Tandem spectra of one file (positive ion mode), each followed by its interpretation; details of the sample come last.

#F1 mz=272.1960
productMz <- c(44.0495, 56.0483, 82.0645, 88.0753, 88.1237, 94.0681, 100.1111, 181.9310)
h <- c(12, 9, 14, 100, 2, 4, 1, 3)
annotation <- c("C2H6N+", NA, "C5H8N+", "C4H10NO+", NA, NA, NA, NA)
Call: Best ion formula, uncertain: C13H26N3O3+. A better scan would help confirm this. Observed at 1011 s.

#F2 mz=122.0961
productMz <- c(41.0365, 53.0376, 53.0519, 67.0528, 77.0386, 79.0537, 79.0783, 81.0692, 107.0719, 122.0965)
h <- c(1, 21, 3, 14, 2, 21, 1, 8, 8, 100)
annotation <- c(NA, "C4H5+ (C4H7N lost)", NA, NA, "C6H5+ (C2H7N lost)", "C6H7+ (C2H5N lost)", NA, "C6H9+ (C2H3N lost)", "C7H9N+•", "C8H12N+ (precursor)")
Call: Composition C8H12N+; not identified further. A better scan would help confirm this. Observed at 1012 s.

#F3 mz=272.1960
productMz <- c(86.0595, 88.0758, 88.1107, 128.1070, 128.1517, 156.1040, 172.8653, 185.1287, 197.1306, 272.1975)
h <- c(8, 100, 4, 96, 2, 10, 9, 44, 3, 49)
annotation <- c("C4H8NO+", "C4H10NO+", NA, "C7H14NO+", NA, NA, NA, "C9H17N2O2+ (C4H9NO lost)", NA, "C13H26N3O3+ (precursor)")
Call: Best ion formula, uncertain: C13H26N3O3+. A better scan would help confirm this. Observed at 1014 s.

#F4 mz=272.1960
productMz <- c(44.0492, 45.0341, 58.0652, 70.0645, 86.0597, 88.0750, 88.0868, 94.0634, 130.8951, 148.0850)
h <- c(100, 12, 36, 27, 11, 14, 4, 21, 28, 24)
annotation <- c("C2H6N+", "C2H5O+", "C3H8N+", "C4H8N+", "C4H8NO+", "C4H10NO+", NA, NA, NA, NA)
Call: Best ion formula, uncertain: C13H26N3O3+. A better scan would help confirm this. Observed at 1014 s.

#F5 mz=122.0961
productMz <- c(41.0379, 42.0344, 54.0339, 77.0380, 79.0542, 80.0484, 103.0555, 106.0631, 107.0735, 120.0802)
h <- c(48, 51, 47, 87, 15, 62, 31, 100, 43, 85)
annotation <- c("C3H5+ (C5H7N lost)", "C2H4N+ (C6H8 lost)", "C3H4N+ (C5H8 lost)", "C6H5+ (C2H7N lost)", "C6H7+ (C2H5N lost)", "C5H6N+ (C3H6 lost)", NA, NA, "C7H9N+•", NA)
Call: Ion C8H12N+, likely [M+H]+ of C8H11N; structure open. Observed at 1014 s.
Possible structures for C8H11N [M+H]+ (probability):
N,N-Dimethylaniline, CN(C)c1ccccc1 0.13
2,4,6-Trimethylpyridine, Cc1cc(C)nc(C)c1 0.11
N-methylbenzylamine, CNCc1ccccc1 0.10
not listed 0.66

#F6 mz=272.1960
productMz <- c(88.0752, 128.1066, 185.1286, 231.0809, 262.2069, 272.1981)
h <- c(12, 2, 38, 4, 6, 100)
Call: Tentative formulas, best first: C13H26N3O3+, score 0.54. If right, neutral C13H25N3O3, [M+H]+. Under C13H26N3O3+: assigned ions: 185.1286 C9H17N2O2+, 128.1066 C7H14NO+, 88.0752 C4H10NO+. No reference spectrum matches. Observed at 1016 s.

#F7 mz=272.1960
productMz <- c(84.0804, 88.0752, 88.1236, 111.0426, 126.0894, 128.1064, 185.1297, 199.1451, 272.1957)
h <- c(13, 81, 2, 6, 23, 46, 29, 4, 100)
annotation <- c("C5H10N+", "C4H10NO+", NA, NA, NA, "C7H14NO+", NA, NA, "C13H26N3O3+ (precursor)")
Call: Best ion formula, uncertain: C13H26N3O3+. A better scan would help confirm this. Observed at 1016 s.

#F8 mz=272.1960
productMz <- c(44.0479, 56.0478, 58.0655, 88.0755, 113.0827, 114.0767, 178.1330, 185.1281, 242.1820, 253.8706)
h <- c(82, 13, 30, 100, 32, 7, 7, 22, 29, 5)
annotation <- c(NA, NA, "C3H8N+", "C4H10NO+", NA, NA, "C10H16N3+ (C3H10O3 lost)", "C9H17N2O2+ (C4H9NO lost)", NA, NA)
Call: Best ion formula, uncertain: C13H26N3O3+. A better scan would help confirm this. Observed at 1016 s.

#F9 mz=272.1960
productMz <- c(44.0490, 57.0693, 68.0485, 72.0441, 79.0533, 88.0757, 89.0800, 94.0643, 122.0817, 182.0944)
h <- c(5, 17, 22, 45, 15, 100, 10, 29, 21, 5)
annotation <- c("C2H6N+", "C4H9+", "C4H6N+", "C3H6NO+", "C6H7+", "C4H10NO+", NA, "C6H8N+", "C4H12NO3+", NA)
Call: Best ion formula, uncertain: C13H26N3O3+. A better scan would help confirm this. Observed at 1020 s.

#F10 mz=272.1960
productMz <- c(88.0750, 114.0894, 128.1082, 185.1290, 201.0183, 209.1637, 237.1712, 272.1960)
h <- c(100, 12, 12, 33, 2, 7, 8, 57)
annotation <- c("C4H10NO+", NA, NA, NA, NA, "C12H21N2O+ (CH5NO2 lost)", NA, "C13H26N3O3+ (precursor)")
Call: Ion C13H26N3O3+, likely [M+H]+ of C13H25N3O3; structure open. A better scan would help confirm this. Observed at 1022 s.

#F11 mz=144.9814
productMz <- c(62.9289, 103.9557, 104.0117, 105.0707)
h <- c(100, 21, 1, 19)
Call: Ion C2H7ClO3P+, likely [M+H]+ of C2H6ClO3P; structure open. Much of the strong signal is not assigned to this ion. Observed at 1024 s.

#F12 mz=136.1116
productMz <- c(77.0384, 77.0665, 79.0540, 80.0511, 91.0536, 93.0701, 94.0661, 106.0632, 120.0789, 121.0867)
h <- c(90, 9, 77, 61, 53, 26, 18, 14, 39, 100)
annotation <- c("C6H5+ (C3H9N lost)", NA, "C6H7+ (C3H7N lost)", NA, "C7H7+ (C2H7N lost)", "C7H9+ (C2H5N lost)", NA, NA, NA, NA)
Call: Composition C9H14N+; not identified further. A better scan would help confirm this. Observed at 1027 s.

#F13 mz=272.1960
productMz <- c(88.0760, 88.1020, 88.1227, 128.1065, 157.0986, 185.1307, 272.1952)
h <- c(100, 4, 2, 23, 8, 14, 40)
annotation <- c("C4H10NO+", NA, NA, "C7H14NO+", NA, NA, "C13H26N3O3+ (precursor)")
Call: Ion C13H26N3O3+, likely [M+H]+ of C13H25N3O3; structure open. A better scan would help confirm this. Observed at 1032 s.

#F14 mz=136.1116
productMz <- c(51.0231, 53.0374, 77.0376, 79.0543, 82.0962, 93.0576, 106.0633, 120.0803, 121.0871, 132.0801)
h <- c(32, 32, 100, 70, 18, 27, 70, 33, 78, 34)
annotation <- c("C4H3+ (C5H11N lost)", NA, "C6H5+ (C3H9N lost)", "C6H7+ (C3H7N lost)", NA, "C6H7N+•", NA, "C8H10N+ (CH4 lost)", NA, NA)
Call: Composition C9H14N+; not identified further. A better scan would help confirm this. Observed at 1033 s.

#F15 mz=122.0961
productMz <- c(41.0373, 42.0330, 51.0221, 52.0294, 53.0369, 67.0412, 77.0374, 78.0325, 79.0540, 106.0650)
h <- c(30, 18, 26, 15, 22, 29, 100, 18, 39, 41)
annotation <- c(NA, "C2H4N+ (C6H8 lost)", "C4H3+ (C4H9N lost)", NA, NA, NA, "C6H5+ (C2H7N lost)", NA, "C6H7+ (C2H5N lost)", "C7H8N+ (CH4 lost)")
Call: Ion C8H12N+, likely [M+H]+ of C8H11N; structure open. Class: Pyridines and derivatives. A better scan would help confirm this. Observed at 1034 s.
Possible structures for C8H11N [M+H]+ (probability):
2,4,6-Trimethylpyridine, Cc1cc(C)nc(C)c1 0.28
2,3,5-Trimethylpyridine, Cc1cnc(C)c(C)c1 0.08
2,3,6-trimethylpyridine, Cc1ccc(C)c(C)n1 0.08
2,4,5-trimethylpyridine, Cc1cc(C)c(C)cn1 0.03
not listed 0.53

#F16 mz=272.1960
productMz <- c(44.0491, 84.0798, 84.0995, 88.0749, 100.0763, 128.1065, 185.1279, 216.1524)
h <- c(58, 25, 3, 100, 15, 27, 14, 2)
annotation <- c("C2H6N+", "C5H10N+", NA, "C4H10NO+", "C5H10NO+", "C7H14NO+", "C9H17N2O2+ (C4H9NO lost)", NA)
Call: Best ion formula, uncertain: C13H26N3O3+. A better scan would help confirm this. Observed at 1036 s.

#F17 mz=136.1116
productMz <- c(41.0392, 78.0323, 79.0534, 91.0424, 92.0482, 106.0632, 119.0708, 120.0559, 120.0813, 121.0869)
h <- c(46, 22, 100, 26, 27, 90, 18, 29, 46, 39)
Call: Composition C9H14N+; not identified further. A better scan would help confirm this. Observed at 1038 s.

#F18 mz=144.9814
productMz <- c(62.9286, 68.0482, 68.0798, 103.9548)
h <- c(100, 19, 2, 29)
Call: Ion C2H7ClO3P+, likely [M+H]+ of C2H6ClO3P; structure open. Much of the strong signal is not assigned to this ion. Observed at 1039 s.

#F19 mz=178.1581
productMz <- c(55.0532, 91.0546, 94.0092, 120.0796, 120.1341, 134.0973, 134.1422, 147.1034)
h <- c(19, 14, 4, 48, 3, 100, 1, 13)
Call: Best ion formula, uncertain: C12H20N+. A better scan would help confirm this. Observed at 1039 s.

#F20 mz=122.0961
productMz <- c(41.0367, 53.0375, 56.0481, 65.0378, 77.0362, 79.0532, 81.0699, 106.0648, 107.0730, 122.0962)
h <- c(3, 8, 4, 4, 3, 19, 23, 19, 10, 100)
annotation <- c(NA, "C4H5+ (C4H7N lost)", NA, "C5H5+ (C3H7N lost)", NA, "C6H7+ (C2H5N lost)", "C6H9+ (C2H3N lost)", "C7H8N+ (CH4 lost)", "C7H9N+•", "C8H12N+ (precursor)")
Call: Composition C8H12N+; not identified further. Class: Pyridines and derivatives. A better scan would help confirm this. Observed at 1040 s.

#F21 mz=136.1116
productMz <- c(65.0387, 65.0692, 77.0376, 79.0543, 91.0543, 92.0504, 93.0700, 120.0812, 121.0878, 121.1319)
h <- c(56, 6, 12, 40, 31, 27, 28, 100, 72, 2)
annotation <- c("C5H5+ (C4H9N lost)", NA, "C6H5+ (C3H9N lost)", "C6H7+ (C3H7N lost)", "C7H7+ (C2H7N lost)", NA, "C7H9+ (C2H5N lost)", "C8H10N+ (CH4 lost)", "C8H11N+•", NA)
Call: Composition C9H14N+; not identified further. A better scan would help confirm this. Observed at 1041 s.

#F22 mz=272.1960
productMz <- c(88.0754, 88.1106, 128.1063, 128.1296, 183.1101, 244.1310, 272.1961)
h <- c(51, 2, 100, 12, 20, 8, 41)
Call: Low-mass fragments fit 88.0754 C4H10NO+. Tentative formulas, best first: C13H26N3O3+, score 0.39. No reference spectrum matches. Observed at 1041 s.

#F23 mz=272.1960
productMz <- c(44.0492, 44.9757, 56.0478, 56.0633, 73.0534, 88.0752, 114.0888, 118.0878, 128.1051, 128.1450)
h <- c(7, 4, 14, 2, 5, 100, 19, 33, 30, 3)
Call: Low-mass fragments fit 88.0752 C4H10NO+, 44.0492 C2H6N+. No formula scored well. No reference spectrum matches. Observed at 1041 s.

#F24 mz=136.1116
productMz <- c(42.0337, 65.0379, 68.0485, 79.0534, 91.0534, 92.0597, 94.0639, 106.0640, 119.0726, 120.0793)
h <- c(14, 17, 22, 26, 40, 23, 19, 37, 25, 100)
annotation <- c("C2H4N+ (C7H10 lost)", "C5H5+ (C4H9N lost)", "C4H6N+ (C5H8 lost)", "C6H7+ (C3H7N lost)", "C7H7+ (C2H7N lost)", NA, "C6H8N+ (C3H6 lost)", "C7H8N+ (C2H6 lost)", NA, NA)
Call: Composition C9H14N+; not identified further. Observed at 1043 s.

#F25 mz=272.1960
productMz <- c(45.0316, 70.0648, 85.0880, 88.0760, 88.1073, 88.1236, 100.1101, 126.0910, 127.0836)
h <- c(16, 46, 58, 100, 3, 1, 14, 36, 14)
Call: Tentative formulas, best first: C13H26N3O3+, score 0.72. If right, neutral C13H25N3O3, [M+H]+. Under C13H26N3O3+: fragment formulas: 126.0910 C7H12NO+, 88.0760 C4H10NO+, 70.0648 C4H8N+. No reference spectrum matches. Observed at 1047 s.

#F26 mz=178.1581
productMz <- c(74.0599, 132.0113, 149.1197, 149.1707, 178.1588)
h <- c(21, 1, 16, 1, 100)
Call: Best ion formula, uncertain: C12H20N+. A better scan would help confirm this. Observed at 1049 s.

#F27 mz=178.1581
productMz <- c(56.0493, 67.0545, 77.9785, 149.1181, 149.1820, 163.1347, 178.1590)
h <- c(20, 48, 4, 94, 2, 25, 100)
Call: Ion C12H20N+, likely [M+H]+ of C12H19N; structure open. Observed at 1050 s.

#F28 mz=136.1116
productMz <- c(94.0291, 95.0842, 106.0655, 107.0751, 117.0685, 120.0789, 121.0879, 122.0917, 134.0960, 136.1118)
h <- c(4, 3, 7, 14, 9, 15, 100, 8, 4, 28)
annotation <- c(NA, NA, "C7H8N+ (C2H6 lost)", NA, NA, NA, "C8H11N+•", NA, NA, "C9H14N+ (precursor)")
Call: Composition C9H14N+; not identified further. A better scan would help confirm this. Observed at 1053 s.

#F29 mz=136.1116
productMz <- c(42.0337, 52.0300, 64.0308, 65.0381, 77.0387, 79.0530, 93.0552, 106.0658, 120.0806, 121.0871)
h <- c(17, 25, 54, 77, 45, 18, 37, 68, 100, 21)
annotation <- c("C2H4N+ (C7H10 lost)", NA, "C5H4+•", "C5H5+ (C4H9N lost)", "C6H5+ (C3H9N lost)", "C6H7+ (C3H7N lost)", NA, "C7H8N+ (C2H6 lost)", "C8H10N+ (CH4 lost)", NA)
Call: Composition C9H14N+; not identified further. A better scan would help confirm this. Observed at 1053 s.

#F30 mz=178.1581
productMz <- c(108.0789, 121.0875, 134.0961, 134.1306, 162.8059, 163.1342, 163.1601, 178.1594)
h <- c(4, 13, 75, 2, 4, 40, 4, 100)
annotation <- c(NA, "C8H11N+•", "C9H12N+ (C3H8 lost)", NA, NA, "C11H17N+•", NA, "C12H20N+ (precursor)")
Call: Ion C12H20N+, likely [M+H]+ of C12H19N; structure open. A better scan would help confirm this. Observed at 1053 s.
Possible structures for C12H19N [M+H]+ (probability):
5-ethyl-N-methyl-2-propan-2-ylaniline, CCc1ccc(C(C)C)c(NC)c1 0.23
1-ethyl-2-ethylidene-5-propan-2-ylpyridine, CC=C1C=CC(C(C)C)=CN1CC 0.06
1,2-diethyl-3,5-dimethyl-6-methylidenepyridine, C=C1C(C)=CC(C)=C(CC)N1CC 0.04
not listed 0.67

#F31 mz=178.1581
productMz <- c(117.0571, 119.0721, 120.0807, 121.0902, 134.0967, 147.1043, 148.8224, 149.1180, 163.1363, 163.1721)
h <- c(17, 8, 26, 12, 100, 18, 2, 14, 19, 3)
annotation <- c(NA, NA, "C8H10N+ (C4H10 lost)", NA, "C9H12N+ (C3H8 lost)", NA, NA, NA, NA, NA)
Call: Ion C12H20N+, likely [M+H]+ of C12H19N; structure open. Observed at 1053 s.

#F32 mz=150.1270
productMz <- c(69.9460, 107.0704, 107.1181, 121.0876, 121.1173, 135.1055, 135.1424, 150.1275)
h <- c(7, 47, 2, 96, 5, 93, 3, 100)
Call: Composition C10H16N+; not identified further. A better scan would help confirm this. Observed at 1054 s.

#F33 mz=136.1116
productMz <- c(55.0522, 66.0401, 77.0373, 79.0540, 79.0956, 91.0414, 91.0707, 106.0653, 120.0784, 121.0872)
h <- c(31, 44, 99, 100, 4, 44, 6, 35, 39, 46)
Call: Composition C9H14N+; not identified further. A better scan would help confirm this. Observed at 1055 s.

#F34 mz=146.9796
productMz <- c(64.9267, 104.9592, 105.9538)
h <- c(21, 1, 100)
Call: Reads as inorganic or metal-containing ion. Observed at 1055 s.

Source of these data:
Sample origin: Aspergillus section Flavi
Instrument: Agilent Quadrupole Time-of-Flight LC/MS
Extract: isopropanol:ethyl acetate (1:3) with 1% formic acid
Material: agar culture plugs
Medium: Czapek yeast agar (CYA)
Time: 7 days
Title: Chemodiversity in Aspergillus section Flavi
